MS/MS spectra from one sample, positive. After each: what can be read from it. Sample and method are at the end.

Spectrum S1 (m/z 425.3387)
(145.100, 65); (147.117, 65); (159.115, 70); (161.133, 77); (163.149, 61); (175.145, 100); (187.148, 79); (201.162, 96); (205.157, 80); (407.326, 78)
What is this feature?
Composition C29H45O2+; not identified further. Observed at 418 s.
Peak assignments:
145.100: C11H13+
147.117: C11H15+
159.115: C12H15+
161.133: C12H17+
163.149: C12H19+
187.148: C14H19+
201.162: C15H21+
205.157: C14H21O+
407.326: C29H43O+

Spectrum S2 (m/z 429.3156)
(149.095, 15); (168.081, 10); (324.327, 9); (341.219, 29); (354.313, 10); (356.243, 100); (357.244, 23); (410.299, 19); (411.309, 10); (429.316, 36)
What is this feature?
No confident match or formula. Observed at 421 s.

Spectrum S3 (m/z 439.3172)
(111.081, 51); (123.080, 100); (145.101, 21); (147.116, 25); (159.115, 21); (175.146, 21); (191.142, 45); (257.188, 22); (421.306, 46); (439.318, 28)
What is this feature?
Ion formula probably C29H43O3+. Observed at 422 s.
Peak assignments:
111.081: C7H11O+
123.080: C8H11O+
145.101: C11H13+
147.116: C11H15+
159.115: C12H15+
175.146: C13H19+
191.142: C13H19O+
257.188: C18H25O+
421.306: C29H41O2+
439.318: precursor

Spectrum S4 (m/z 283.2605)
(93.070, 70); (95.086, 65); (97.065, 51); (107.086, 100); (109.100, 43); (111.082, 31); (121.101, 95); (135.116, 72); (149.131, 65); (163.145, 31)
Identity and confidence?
Likely formula C18H34O2 ([M+H]+, ion C18H35O2+). Likely class: Fatty Acyls. Observed at 424 s.
Peak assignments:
93.070: C7H9+
95.086: C7H11+
97.065: C6H9O+
107.086: C8H11+
109.100: C8H13+
111.082: C7H11O+
121.101: C9H13+
135.116: C10H15+
149.131: C11H17+

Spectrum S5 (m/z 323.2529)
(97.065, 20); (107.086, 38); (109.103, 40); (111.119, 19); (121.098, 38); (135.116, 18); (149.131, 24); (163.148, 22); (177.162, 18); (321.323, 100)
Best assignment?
By mass alone: 109.103 C8H13+, 107.086 C8H11+. Observed at 424 s.

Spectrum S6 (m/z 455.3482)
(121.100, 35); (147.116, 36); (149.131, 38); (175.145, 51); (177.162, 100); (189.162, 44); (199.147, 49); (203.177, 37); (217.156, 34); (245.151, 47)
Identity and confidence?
Likely formula C30H46O3 ([M+H]+, ion C30H47O3+). Observed at 428 s.
Peak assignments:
121.100: C9H13+
147.116: C11H15+
149.131: C11H17+
177.162: C13H21+
189.162: C14H21+
199.147: C15H19+
203.177: C15H23+
217.156: C15H21O+
245.151: C16H21O2+

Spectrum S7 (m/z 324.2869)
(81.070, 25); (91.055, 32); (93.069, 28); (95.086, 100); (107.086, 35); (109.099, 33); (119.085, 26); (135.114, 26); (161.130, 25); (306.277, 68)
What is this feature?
Likely formula C20H37NO2 ([M+H]+, ion C20H38NO2+). Observed at 429 s.
Peak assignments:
81.070: C6H9+
91.055: C7H7+
93.069: C7H9+
95.086: C7H11+
107.086: C8H11+
109.099: C8H13+
119.085: C9H11+
135.114: C10H15+
161.130: C12H17+
306.277: C20H36NO+

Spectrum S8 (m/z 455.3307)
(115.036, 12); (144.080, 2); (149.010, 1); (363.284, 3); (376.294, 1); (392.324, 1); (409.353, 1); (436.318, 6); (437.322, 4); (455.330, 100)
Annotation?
Ion formula probably C24H48NaO6+. This scan alone may not settle the call. Observed at 430 s.
Peak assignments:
115.036: C3H8NaO3+
437.322: C24H46NaO5+
455.330: precursor

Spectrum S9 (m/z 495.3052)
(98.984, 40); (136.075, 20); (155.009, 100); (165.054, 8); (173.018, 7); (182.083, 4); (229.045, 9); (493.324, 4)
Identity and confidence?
Ion formula probably C24H48O8P+. This scan alone may not settle the call. Observed at 433 s.
Peak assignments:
98.984: H4O4P+
155.009: C3H8O5P+
165.054: C9H9O3+
173.018: C3H10O6P+
229.045: C6H14O7P+

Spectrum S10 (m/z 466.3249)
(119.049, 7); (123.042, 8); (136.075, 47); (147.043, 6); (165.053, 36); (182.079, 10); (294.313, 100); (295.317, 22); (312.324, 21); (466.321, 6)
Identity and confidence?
Tentatively the lipid LPE O-18:1 (C23H48NO6P, [M+H]+). Observed at 434 s.
Peak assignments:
119.049: C8H7O+
123.042: C7H7O2+
136.075: C8H10NO+
147.043: C9H7O2+
165.053: C9H9O3+
182.079: C9H12NO3+
294.313: C20H40N+
312.324: C20H42NO+

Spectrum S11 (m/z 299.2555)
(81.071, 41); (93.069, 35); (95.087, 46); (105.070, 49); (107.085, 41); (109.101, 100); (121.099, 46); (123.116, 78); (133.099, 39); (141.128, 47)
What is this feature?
[M+H]+ of C18H34O3; best candidate, uncertain: 10-Oxooctadecanoic acid, CCCCCCCCC(=O)CCCCCCCCC(=O)O. Likely class: Fatty Acyls. Observed at 435 s.
Peak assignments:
81.071: C6H9+
93.069: C7H9+
95.087: C7H11+
105.070: C8H9+
107.085: C8H11+
109.101: C8H13+
121.099: C9H13+
123.116: C9H15+
141.128: C9H17O+
Chance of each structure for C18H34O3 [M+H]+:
10-Oxooctadecanoic acid, CCCCCCCCC(=O)CCCCCCCCC(=O)O: 61%
something else: 39%

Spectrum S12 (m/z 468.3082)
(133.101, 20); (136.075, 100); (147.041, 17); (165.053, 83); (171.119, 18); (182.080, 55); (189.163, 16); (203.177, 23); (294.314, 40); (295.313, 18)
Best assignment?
Tentatively the lipid FA 20:4 amide of tyrosine (C29H41NO4, [M+H]+). Observed at 436 s.
Peak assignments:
133.101: C10H13+
136.075: C8H10NO+
165.053: C9H9O3+
182.080: C9H12NO3+
189.163: C14H21+
203.177: C15H23+

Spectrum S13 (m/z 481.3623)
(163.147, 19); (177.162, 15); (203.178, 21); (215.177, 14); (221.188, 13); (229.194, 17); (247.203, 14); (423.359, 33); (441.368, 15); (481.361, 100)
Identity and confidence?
Likely formula C30H50O3 ([M+Na]+, ion C30H50NaO3+). Observed at 439 s.

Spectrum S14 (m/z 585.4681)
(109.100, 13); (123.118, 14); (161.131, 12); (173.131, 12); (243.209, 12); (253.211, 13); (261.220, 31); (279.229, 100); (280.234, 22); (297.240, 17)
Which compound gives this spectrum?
Ion formula probably C34H65O7+. Observed at 441 s.
Peak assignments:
109.100: C8H13+
123.118: C9H15+
161.131: C12H17+
173.131: C13H17+
243.209: C18H27+
261.220: C18H29O+
279.229: C18H31O2+
297.240: C18H33O3+

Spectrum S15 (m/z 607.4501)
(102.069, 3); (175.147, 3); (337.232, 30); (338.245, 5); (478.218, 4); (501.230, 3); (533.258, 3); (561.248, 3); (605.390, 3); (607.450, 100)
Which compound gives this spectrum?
Ion formula probably C34H64NaO7+. Observed at 442 s.
Peak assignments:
337.232: C18H34NaO4+
607.450: precursor

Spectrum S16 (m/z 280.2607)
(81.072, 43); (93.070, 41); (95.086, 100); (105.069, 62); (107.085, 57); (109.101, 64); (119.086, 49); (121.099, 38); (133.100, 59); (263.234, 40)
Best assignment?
Tentatively the lipid FA 18:2 amide (C18H33NO, [M+H]+). Observed at 445 s.
Peak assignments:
93.070: C7H9+
95.086: C7H11+
105.069: C8H9+
107.085: C8H11+
109.101: C8H13+
119.086: C9H11+
121.099: C9H13+
133.100: C10H13+
263.234: C18H31O+

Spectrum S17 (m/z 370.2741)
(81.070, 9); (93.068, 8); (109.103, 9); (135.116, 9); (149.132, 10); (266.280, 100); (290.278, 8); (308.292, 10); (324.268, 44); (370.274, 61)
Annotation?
Likely formula C21H39NO2S ([M+H]+, ion C21H40NO2S+). Likely class: Carboxylic acids and derivatives. Observed at 447 s.
Peak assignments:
81.070: C6H9+
93.068: C7H9+
135.116: C10H15+
149.132: C11H17+
266.280: C18H36N+
308.292: C20H38NO+
324.268: C20H38NS+
370.274: precursor
Chance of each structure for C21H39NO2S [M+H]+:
CCCCCCCCC=CCCCCCCCC1NC(C(=O)O)CS1 (in silico): 20%
CCCCCC=CCC=CCCCCCCCCNC(CS)C(=O)O: 3%
something else: 77%

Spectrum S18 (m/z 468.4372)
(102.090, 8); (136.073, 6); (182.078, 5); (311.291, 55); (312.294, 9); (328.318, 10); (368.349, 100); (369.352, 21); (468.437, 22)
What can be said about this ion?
Tentatively CCCCCCCCCCCCCCCCCC(=O)OCCN1C(C)(C)CC(O)CC1(C)C or a related isomer (C29H57NO3, [M+H]+). Likely class: Fatty Acyls. Observed at 450 s.
Peak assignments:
102.090: C5H12NO+
311.291: C20H39O2+
328.318: C20H42NO2+
368.349: C23H46NO2+
468.437: precursor
Chance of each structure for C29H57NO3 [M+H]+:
CCCCCCCCCCCCCCCCCC(=O)OCCN1C(C)(C)CC(O)CC1(C)C: 60%
something else: 40%

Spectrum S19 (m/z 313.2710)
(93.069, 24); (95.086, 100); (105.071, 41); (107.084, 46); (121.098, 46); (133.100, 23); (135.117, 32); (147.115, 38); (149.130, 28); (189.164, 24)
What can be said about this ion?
By mass alone: 95.086 C7H11+. Observed at 453 s.

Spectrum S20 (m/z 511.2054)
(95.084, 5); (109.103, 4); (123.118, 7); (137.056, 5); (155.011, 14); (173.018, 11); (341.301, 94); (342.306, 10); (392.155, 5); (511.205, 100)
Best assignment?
Ion formula probably C30H32NaO6+. Another ion of the same compound would help confirm this. Observed at 453 s.

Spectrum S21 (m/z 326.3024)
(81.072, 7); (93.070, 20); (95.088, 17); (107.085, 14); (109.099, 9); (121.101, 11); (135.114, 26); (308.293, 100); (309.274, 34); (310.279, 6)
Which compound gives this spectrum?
Likely formula C20H39NO2 ([M+H]+, ion C20H40NO2+). Observed at 454 s.
Peak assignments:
93.070: C7H9+
107.085: C8H11+
121.101: C9H13+
308.293: C20H38NO+

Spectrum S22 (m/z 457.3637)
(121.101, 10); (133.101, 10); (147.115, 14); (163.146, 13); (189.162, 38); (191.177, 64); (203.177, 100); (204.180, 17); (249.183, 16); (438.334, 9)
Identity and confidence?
Tentatively Oleanolic acid, CC1(C)CCC2(C(=O)O)CCC3(C)C(=CCC4C5(C)CCC(O)C(C)(C)C5CCC43C)C2C1 or a related isomer (C30H48O3, [M+H]+). Likely class: Prenol lipids. Observed at 458 s.
Peak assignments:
121.101: C9H13+
133.101: C10H13+
147.115: C11H15+
163.146: C12H19+
189.162: C14H21+
191.177: C14H23+
203.177: C15H23+
249.183: C16H25O2+
Chance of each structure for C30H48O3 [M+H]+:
Oleanolic acid, CC1(C)CCC2(C(=O)O)CCC3(C)C(=CCC4C5(C)CCC(O)C(C)(C)C5CCC43C)C2C1: 21%
Ursolic acid, CC1CCC2(C(=O)O)CCC3(C)C(=CCC4C5(C)CCC(O)C(C)(C)C5CCC43C)C2C1C: 12%
Katonic acid, CC1(C(=O)O)CCC2(C)CCC3(C)C(=CCC4C5(C)CCC(O)C(C)(C)C5CCC43C)C2C1: 7%
Ursolic acid (Malol), CC1CC(C(=O)O)C2CCC3(C)C(=CCC4C5(C)CCC(O)C(C)(C)C5CCC43C)C2C1C: 5%
Oleanolic Acid (Caryophyllin), CC1(C)CC(C(=O)O)C2CCC3(C)C(=CCC4C5(C)CCC(O)C(C)(C)C5CCC43C)C2C1: 5%
something else: 50%

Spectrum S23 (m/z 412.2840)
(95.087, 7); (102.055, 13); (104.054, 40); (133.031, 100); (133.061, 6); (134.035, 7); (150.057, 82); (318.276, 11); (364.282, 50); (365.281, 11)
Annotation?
Tentatively the lipid FA 18:2 amide of methionine (C23H41NO3S, [M+H]+). Observed at 459 s.
Peak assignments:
95.087: C7H11+
102.055: C4H8NO2+
104.054: C4H10NS+
133.031: C5H9O2S+
150.057: C5H12NO2S+
318.276: C21H36NO+
364.282: C22H38NO3+

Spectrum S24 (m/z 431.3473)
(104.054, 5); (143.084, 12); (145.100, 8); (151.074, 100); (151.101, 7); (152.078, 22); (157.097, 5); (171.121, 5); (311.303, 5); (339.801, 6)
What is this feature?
Ion formula probably C28H47O3+. This scan alone may not settle the call. Observed at 460 s.
Peak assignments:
143.084: C11H11+
145.100: C11H13+
151.074: C9H11O2+

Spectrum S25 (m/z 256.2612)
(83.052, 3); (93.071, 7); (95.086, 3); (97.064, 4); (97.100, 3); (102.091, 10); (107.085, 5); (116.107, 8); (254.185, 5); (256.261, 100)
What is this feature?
Ion formula probably C16H34NO+. Observed at 464 s.

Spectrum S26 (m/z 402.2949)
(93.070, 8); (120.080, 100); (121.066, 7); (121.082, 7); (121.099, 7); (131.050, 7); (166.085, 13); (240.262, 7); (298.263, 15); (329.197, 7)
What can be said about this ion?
Likely formula C25H39NO3 ([M+H]+, ion C25H40NO3+). Likely class: Carboxylic acids and derivatives. Observed at 465 s.
Peak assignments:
93.070: C7H9+
120.080: C8H10N+
121.066: C8H9O+
121.099: C9H13+
131.050: C9H7O+
166.085: C9H12NO2+

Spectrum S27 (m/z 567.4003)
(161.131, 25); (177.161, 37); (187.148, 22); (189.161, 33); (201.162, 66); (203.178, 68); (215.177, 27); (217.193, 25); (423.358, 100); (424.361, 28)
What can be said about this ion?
Ion formula probably C36H55O5+. This scan alone may not settle the call. Observed at 466 s.
Peak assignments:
161.131: C12H17+
187.148: C14H19+
189.161: C14H21+
201.162: C15H21+
203.178: C15H23+
215.177: C16H23+
217.193: C16H25+
423.358: C30H47O+

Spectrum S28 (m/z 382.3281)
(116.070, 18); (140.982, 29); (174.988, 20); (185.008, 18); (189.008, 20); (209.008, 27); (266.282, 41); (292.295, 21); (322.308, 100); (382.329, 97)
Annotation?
Mass differences fit C2H4O2 to 322.308. Ranked ion formulas (unconfirmed): C23H44NO3+, score 0.85. If right, neutral C23H43NO3, [M+H]+. Assuming C23H44NO3+: assigned ions: 322.308 C21H40NO+, 292.295 C20H38N+, 266.282 C18H36N+, 116.070 C5H10NO2+. Observed at 468 s.

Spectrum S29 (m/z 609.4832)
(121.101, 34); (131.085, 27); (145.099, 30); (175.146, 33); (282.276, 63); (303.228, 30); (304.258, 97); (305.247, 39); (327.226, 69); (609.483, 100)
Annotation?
Ion formula probably C40H65O4+. This scan alone may not settle the call. Observed at 473 s.
Peak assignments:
121.101: C9H13+
131.085: C10H11+
145.099: C11H13+
175.146: C13H19+
303.228: C20H31O2+
305.247: C20H33O2+
609.483: precursor

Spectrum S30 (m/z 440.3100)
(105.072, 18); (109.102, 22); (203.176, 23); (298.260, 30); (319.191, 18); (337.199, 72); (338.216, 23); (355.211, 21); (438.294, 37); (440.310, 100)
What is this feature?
Probably FA 20:4 amide of leucine, C26H43NO3, as [M+Na]+. Another ion of the same compound would help confirm this. Observed at 476 s.
Peak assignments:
109.102: C8H13+
440.310: precursor

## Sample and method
Species: Mus musculus
Acquired on: impact
Health: healthy
Method: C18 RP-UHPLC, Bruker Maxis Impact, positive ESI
Extract: methanol-water (1:1)
Material: caecum tissue
Data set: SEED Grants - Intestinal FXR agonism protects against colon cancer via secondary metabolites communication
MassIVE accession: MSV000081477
